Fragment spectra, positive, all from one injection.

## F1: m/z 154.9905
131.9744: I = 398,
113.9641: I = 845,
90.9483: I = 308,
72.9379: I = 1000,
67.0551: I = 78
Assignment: Reads as inorganic or metal-containing ion. Confidence 0.80. tR 4.3 min.

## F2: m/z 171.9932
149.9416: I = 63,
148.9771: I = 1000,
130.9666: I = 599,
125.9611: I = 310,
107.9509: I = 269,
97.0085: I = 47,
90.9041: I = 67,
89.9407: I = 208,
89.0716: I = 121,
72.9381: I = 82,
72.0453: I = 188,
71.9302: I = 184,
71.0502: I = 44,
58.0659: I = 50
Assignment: Reads as inorganic or metal-containing ion. Confidence 0.80. tR 4.3 min.

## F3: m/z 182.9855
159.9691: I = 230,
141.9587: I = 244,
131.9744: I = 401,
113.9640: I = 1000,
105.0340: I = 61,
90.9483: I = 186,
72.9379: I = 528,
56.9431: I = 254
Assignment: Reads as inorganic or metal-containing ion. Confidence 0.80. tR 4.3 min.

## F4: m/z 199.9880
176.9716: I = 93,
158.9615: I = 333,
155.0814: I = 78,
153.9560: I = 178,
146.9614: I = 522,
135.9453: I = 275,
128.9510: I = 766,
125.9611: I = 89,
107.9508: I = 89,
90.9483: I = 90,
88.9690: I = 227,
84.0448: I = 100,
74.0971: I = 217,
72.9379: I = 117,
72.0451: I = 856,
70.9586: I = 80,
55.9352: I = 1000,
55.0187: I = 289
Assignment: Reads as inorganic or metal-containing ion. Confidence 0.80. tR 4.3 min.

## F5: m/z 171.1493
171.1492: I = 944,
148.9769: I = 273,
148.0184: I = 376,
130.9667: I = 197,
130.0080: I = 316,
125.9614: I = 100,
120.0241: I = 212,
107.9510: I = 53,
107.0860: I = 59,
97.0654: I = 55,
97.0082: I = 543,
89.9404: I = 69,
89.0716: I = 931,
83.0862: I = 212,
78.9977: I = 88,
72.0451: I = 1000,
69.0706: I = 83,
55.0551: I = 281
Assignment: Ion C9H19N2O+, likely [M+H]+ of C9H18N2O; structure open. Confidence 0.77. tR 4.3 min.
Assigned peaks: 171.1492: precursor; 107.0860: C8H11+ (loss of CH8N2O); 97.0654: C6H9O+ (loss of C3H10N2); 89.0716: C3H9N2O+ (loss of C6H10); 83.0862: C6H11+ (loss of C3H8N2O); 72.0451: C3H6NO+ (loss of C6H13N); 69.0706: C5H9+; 55.0551: C4H7+
Structure candidates for C9H18N2O [M+H]+, most likely first: 0.42 3-Cyclohexyl-1,1-dimethylurea, CN(C)C(=O)NC1CCCCC1; 0.58 other

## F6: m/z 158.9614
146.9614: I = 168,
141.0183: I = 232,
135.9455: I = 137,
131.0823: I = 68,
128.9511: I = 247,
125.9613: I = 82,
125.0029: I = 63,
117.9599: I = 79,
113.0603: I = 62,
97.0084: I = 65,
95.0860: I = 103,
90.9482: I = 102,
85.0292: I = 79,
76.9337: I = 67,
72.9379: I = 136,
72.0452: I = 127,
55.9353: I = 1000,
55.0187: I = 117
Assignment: Probably not a sample metabolite as such: iron adduct ion, FeC3H5NO3+. Confidence 0.97. tR 4.3 min.

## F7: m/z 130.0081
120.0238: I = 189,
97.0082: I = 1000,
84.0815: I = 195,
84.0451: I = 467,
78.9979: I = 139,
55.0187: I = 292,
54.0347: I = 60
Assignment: Probably not a sample metabolite as such: aluminium adduct ion, AlC3H5NO3+. Confidence 0.52. tR 4.3 min.

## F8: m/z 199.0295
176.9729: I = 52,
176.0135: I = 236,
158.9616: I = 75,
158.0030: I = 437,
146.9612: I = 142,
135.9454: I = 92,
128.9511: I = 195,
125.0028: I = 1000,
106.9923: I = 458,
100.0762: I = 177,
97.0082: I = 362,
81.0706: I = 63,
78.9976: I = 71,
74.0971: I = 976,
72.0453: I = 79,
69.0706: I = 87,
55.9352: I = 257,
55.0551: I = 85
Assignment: Fragments with one fitting formula: 72.0453 C3H6NO+, 55.0551 C4H7+. tR 4.3 min.

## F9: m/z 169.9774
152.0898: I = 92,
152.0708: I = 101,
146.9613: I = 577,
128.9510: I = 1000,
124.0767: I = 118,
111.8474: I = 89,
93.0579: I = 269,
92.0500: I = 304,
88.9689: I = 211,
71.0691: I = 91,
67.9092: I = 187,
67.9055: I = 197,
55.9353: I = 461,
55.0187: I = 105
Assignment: Reads as inorganic or metal-containing ion. Confidence 0.80. tR 4.3 min.

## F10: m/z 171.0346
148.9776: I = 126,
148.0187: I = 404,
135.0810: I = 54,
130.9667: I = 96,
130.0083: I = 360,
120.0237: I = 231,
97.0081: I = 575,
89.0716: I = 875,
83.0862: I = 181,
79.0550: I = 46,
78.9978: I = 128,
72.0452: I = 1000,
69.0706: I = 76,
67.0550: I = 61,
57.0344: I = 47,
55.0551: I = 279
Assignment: Fragments with one fitting formula: 67.0550 C5H7+, 55.0551 C4H7+. tR 4.3 min.

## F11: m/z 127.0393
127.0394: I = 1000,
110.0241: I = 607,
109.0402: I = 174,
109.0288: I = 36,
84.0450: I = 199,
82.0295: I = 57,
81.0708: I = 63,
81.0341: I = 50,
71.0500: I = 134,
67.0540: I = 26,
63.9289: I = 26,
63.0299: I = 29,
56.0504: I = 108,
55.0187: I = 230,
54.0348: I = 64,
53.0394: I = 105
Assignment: Composition C6H7O3+; not identified further. tR 4.3 min.

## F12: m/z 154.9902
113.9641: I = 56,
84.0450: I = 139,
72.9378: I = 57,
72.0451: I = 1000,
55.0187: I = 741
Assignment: Fragments with one fitting formula: 55.0187 C3H3O+. tR 4.4 min.

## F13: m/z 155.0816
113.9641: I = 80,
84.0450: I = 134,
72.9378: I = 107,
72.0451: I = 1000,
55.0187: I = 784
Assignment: [M+H]+ of C7H10N2O2, probably N-N--Methylenebisacrylamide, C=CC(=O)NCNC(=O)C=C. Confidence 0.85. tR 4.4 min.
Assigned peaks: 84.0450: C4H6NO+ (piece *CNC(=O)C=C); 72.0451: C3H6NO+ (loss of C4H5NO); 55.0187: C3H3O+
Structure candidates for C7H10N2O2 [M+H]+, most likely first: 0.85 N-N--Methylenebisacrylamide, C=CC(=O)NCNC(=O)C=C; 0.03 N-[[(Z)-prop-1-enyl]carbamoyl]prop-2-enamide, C=CC(=O)NC(=O)NC=CC; 0.12 other

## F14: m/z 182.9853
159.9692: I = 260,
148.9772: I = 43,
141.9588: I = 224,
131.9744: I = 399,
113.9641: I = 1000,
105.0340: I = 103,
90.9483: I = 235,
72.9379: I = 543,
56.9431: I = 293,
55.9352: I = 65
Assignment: Reads as inorganic or metal-containing ion. Confidence 0.80. tR 4.4 min.

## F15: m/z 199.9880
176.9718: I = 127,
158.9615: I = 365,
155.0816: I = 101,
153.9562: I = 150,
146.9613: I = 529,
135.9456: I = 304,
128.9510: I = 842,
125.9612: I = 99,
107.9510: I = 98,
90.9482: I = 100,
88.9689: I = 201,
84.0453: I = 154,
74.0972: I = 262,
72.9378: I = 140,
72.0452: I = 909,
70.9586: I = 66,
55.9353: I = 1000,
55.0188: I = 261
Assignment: Reads as inorganic or metal-containing ion. Confidence 0.80. tR 4.4 min.

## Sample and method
Species: Mus musculus
MS platform: Q Exactive
Preparation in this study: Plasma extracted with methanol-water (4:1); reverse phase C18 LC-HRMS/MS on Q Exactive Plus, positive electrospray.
Extract: methanol-water (4:1)
Material: blood plasma
Treatment: prebiotic
Health: healthy
Strain: C57Bl/6j
Method: C18 positive, Q Exactive Plus
Title: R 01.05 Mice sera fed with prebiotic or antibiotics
